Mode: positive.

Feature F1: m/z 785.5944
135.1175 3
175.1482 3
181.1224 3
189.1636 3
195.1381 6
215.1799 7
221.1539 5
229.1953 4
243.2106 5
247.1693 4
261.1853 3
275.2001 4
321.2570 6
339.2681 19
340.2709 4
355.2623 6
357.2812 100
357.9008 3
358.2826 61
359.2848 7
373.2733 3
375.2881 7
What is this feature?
Composition C48H81O8+; not identified further. RT = 475 s

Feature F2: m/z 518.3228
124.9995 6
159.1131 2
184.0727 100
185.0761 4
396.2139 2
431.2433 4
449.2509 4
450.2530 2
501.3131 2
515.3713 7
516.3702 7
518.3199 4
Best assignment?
Composition C26H49NO7P+; not identified further. A better scan would help confirm this. (p = 0.97). RT = 477 s.
Peak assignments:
- 124.9995 = C2H6O4P+
- 184.0727 = C5H15NO4P+
- 518.3199 = C26H49NO7P+ (precursor)

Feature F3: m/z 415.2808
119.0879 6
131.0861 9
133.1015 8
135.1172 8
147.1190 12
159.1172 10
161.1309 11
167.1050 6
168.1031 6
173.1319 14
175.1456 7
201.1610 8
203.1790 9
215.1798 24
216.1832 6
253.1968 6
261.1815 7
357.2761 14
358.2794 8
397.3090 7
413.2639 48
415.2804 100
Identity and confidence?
Composition C24H40NaO4+; not identified further. Likely class: Steroids and steroid derivatives. (p = 1.00). RT = 478 s.
Peak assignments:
- 131.0861 = C10H11+
- 133.1015 = C10H13+
- 135.1172 = C10H15+
- 159.1172 = C12H15+
- 167.1050 = C8H16NaO2+
- 173.1319 = C13H17+
- 203.1790 = C15H23+
- 215.1798 = C16H23+
- 261.1815 = C15H26NaO2+
- 357.2761 = C22H38NaO2+ loss of C2H2O2
- 415.2804 = C24H40NaO4+ (precursor)

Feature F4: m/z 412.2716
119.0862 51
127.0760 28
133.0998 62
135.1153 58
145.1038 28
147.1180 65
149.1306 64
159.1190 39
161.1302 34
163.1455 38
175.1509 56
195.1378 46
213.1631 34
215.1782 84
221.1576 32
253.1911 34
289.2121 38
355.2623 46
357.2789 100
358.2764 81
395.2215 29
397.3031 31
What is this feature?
Small ions: 127.0760 C7H11O2+, 119.0862 C9H11+. Formula: undetermined. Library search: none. RT = 479 s

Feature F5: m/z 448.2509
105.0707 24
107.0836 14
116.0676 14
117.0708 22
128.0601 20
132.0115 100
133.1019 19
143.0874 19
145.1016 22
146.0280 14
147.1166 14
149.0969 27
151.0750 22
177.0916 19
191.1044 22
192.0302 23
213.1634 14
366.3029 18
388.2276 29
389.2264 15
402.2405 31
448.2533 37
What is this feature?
Ion formula probably C25H38NO4S+. A better scan would help confirm this. (p = 0.81). RT = 483 s.
Peak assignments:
- 105.0707 = C8H9+
- 117.0708 = C9H9+
- 132.0115 = C4H6NO2S+
- 133.1019 = C10H13+
- 145.1016 = C11H13+
- 146.0280 = C5H8NO2S+
- 147.1166 = C11H15+
- 149.0969 = C10H13O+
- 151.0750 = C9H11O2+
- 177.0916 = C11H13O2+
- 213.1634 = C16H21+
- 448.2533 = C25H38NO4S+ (precursor)

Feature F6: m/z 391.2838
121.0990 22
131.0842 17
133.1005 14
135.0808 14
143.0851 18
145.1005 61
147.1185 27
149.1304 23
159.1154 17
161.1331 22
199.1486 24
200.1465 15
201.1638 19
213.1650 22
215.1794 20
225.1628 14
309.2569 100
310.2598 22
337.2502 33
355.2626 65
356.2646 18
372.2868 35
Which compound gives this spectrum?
Likely 12-Ketolithocholic acid, CC(CCC(=O)O)C1CCC2C3CCC4CC(O)CCC4(C)C3CC(=O)C12C or a close isomer (C24H38O4, [M+H]+). Likely class: Steroids and steroid derivatives. (p = 0.89). RT = 485 s.
Peak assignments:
- 133.1005 = C10H13+
- 135.0808 = C9H11O+
- 143.0851 = C11H11+
- 145.1005 = C11H13+
- 161.1331 = C12H17+
- 199.1486 = C15H19+
- 201.1638 = C15H21+
- 215.1794 = C16H23+
- 309.2569 = C23H33+ loss of CH6O4
- 355.2626 = C24H35O2+ loss of 2 H2O
Chance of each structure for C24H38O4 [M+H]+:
- 12-Ketolithocholic acid, CC(CCC(=O)O)C1CCC2C3CCC4CC(O)CCC4(C)C3CC(=O)C12C, p=0.41
- 3beta-Hydroxy-11-oxo-5beta-cholan-24-oic Acid, CC(CCC(=O)O)C1CCC2C3CCC4CC(O)CCC4(C)C3C(=O)CC12C, p=0.04
- 7beta-Hydroxy-12-oxo-5beta-cholan-24-oic Acid, CC(CCC(=O)O)C1CCC2C3C(O)CC4CCCCC4(C)C3CC(=O)C12C, p=0.04
- 3a,7k-chenodeoxy-cholic-acid, CC(CCC(=O)O)C1CCC2C3C(=O)CC4CC(O)CCC4(C)C3CCC12C, p=0.03
- not listed, p=0.48

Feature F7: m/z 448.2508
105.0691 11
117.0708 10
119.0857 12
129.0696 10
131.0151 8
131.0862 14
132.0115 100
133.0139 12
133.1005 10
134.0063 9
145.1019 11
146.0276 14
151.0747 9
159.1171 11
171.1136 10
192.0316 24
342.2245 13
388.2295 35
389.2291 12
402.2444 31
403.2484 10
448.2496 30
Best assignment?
Ion formula probably C25H38NO4S+. A better scan would help confirm this. (p = 0.78). RT = 489 s.
Peak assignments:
- 105.0691 = C8H9+
- 119.0857 = C9H11+
- 129.0696 = C10H9+
- 131.0151 = C5H7O2S+
- 131.0862 = C10H11+
- 132.0115 = C4H6NO2S+
- 133.1005 = C10H13+
- 134.0063 = C7H4NS+
- 145.1019 = C11H13+
- 146.0276 = C5H8NO2S+
- 151.0747 = C9H11O2+
- 159.1171 = C12H15+
- 192.0316 = C6H10NO4S+
- 342.2245 = C22H32NS+
- 388.2295 = C23H34NO2S+ loss of C2H4O2
- 402.2444 = C24H36NO2S+ loss of CH2O2
- 448.2496 = C25H38NO4S+ (precursor)

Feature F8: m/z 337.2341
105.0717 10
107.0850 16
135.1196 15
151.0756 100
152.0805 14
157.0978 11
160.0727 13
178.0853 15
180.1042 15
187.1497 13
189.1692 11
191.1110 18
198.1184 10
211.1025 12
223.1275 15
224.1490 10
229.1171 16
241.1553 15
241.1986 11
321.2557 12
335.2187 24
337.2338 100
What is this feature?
Ion formula probably C18H34NaO4+. RT = 491 s

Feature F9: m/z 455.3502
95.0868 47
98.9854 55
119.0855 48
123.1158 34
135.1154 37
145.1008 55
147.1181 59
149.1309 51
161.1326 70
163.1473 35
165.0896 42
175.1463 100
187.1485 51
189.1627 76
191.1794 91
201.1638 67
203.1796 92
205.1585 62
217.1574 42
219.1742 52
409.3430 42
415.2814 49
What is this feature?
Composition C30H47O3+; not identified further. RT = 495 s

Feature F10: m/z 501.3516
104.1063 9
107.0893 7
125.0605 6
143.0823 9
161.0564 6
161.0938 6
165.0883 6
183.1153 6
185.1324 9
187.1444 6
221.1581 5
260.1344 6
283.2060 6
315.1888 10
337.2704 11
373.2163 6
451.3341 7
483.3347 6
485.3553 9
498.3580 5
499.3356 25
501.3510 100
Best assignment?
Small ions: 125.0605 C7H9O2+, 104.1063 C5H14NO+. Possible markers: 104.1063 (choline). Formula: undetermined. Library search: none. RT = 498 s

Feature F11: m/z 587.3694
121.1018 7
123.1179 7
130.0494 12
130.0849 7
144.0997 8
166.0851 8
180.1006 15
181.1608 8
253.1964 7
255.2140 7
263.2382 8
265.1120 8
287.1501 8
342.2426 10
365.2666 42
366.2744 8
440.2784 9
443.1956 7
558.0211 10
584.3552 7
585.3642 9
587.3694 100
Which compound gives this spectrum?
Small ions: 130.0494 C5H8NO3+, 121.1018 C9H13+. Formula: undetermined. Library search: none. RT = 501 s

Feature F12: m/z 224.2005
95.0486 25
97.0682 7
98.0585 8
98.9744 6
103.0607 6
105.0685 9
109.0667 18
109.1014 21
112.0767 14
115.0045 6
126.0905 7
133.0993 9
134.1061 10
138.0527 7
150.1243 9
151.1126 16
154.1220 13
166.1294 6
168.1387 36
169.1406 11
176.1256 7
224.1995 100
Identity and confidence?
Probably FA 10:2 amide of isobutylamine, C14H25NO, as [M+H]+. RT = 504 s

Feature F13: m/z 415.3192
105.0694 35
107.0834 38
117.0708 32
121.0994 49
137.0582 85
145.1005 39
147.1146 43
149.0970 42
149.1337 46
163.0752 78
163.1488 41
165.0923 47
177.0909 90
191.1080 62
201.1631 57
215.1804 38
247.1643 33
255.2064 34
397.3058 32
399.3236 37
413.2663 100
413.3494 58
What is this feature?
Composition C27H43O3+; not identified further. RT = 505 s

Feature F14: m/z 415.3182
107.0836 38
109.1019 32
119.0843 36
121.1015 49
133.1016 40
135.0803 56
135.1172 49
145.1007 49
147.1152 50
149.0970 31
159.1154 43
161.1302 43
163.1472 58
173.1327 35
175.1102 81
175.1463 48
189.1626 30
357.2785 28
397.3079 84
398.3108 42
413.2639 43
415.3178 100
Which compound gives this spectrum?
Neutral losses: H2O to 397.3079. Small ions: 173.1327 C13H17+, 163.1472 C12H19+, 145.1007 C11H13+, 135.1172 C10H15+, 133.1016 C10H13+, 121.1015 C9H13+, 109.1019 C8H13+. Formula: undetermined. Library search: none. RT = 512 s

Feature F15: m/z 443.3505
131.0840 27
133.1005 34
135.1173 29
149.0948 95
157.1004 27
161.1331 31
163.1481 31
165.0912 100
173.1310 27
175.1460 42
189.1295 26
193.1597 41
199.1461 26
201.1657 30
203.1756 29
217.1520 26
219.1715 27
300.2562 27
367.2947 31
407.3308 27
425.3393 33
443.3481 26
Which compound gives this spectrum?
Composition C29H47O3+; not identified further. RT = 515 s

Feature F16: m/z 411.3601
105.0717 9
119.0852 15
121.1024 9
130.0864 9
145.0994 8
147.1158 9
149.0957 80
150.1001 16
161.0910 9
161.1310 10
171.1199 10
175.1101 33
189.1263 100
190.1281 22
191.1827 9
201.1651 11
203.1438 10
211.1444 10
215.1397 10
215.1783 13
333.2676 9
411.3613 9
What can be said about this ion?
Ion formula probably C29H47O+. A better scan would help confirm this. RT = 520 s

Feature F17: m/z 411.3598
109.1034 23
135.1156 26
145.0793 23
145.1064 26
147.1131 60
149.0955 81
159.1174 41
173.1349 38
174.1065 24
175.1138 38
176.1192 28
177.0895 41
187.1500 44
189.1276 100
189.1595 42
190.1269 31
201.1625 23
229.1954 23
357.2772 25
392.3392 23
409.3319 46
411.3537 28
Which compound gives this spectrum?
Ion formula probably C29H47O+. A better scan would help confirm this. Some main peaks are unassigned, so the spectrum may be mixed. RT = 522 s

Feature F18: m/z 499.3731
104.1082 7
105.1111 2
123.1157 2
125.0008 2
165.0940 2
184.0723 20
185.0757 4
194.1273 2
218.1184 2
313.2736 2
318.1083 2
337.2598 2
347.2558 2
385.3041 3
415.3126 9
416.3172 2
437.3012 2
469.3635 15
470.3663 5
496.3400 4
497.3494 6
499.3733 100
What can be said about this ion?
Neutral losses: CH2O to 469.3635. Formula: undetermined. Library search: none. RT = 526 s

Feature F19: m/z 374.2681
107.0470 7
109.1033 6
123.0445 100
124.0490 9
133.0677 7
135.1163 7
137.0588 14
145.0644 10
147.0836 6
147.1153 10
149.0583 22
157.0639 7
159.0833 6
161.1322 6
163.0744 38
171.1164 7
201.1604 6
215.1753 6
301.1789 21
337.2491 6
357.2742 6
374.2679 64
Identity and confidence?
Composition C23H36NO3+; not identified further. A better scan would help confirm this. (p = 0.90). RT = 526 s.
Peak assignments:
- 123.0445 = C7H7O2+
- 135.1163 = C10H15+
- 137.0588 = C8H9O2+
- 145.0644 = C10H9O+
- 157.0639 = C11H9O+
- 161.1322 = C12H17+
- 163.0744 = C10H11O2+
- 171.1164 = C13H15+
- 301.1789 = C19H25O3+ loss of C4H11N
- 374.2679 = C23H36NO3+ (precursor)

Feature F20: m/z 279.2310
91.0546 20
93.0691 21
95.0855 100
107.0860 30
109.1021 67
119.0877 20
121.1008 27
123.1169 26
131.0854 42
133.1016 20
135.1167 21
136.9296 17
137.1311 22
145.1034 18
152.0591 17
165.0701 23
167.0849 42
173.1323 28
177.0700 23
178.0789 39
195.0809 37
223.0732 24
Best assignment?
Composition C18H31O2+; not identified further. A better scan would help confirm this. RT = 531 s

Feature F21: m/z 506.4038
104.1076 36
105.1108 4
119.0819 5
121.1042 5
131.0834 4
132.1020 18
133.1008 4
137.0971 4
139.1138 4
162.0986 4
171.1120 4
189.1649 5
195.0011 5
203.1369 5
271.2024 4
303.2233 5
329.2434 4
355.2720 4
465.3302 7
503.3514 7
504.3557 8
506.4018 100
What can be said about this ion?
Small ions: 133.1008 C10H13+, 132.1020 C6H14NO2+, 104.1076 C5H14NO+. Possible markers: 104.1076 (choline). Formula: undetermined. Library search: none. RT = 532 s

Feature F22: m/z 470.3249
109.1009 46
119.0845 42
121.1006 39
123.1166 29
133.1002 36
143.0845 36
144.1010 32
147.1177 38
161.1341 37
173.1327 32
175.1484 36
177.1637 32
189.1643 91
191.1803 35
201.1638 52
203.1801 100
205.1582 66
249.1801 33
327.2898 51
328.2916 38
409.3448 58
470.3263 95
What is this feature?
Small ions: 173.1327 C13H17+, 123.1166 C9H15+, 121.1006 C9H13+, 109.1009 C8H13+. Formula: undetermined. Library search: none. RT = 536 s

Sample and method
Organism or sample type: Homo sapiens
Mass spectrometer: maXis
Material: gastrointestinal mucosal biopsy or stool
Method: aqueous extract, maXis
Project: Human dataset
Tags: Human, Gastrointestinal tract
